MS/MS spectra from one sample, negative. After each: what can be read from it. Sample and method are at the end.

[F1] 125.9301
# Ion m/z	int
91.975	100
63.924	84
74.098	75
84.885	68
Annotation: Reads as inorganic or metal-containing ion. (p = 0.65) The spectrum may be mixed. Retention 29.7 min. CE 53.

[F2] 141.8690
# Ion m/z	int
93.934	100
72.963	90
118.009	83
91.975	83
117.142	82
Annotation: Reads as inorganic or metal-containing ion. (p = 0.65). Retention 30.3 min. CE 53.

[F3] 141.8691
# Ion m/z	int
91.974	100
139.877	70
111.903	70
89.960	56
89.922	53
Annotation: Reads as inorganic or metal-containing ion. (p = 0.65). Retention 32.0 min. CE 53.

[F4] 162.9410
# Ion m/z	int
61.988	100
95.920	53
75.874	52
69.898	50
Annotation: Reads as inorganic or metal-containing ion. (p = 0.65) The spectrum may be mixed. Retention 32.6 min. CE 53.

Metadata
Species: Rattus norvegicus
MS platform: Thermo Q Exactive Orbitrap
Study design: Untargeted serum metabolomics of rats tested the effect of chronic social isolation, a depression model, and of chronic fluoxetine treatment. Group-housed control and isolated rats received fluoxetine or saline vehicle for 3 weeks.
Health: control (group housed)
Time: 3 weeks treatment
Material: serum
Dose: 15 mg/kg/day
Treatment: fluoxetine
Dataset: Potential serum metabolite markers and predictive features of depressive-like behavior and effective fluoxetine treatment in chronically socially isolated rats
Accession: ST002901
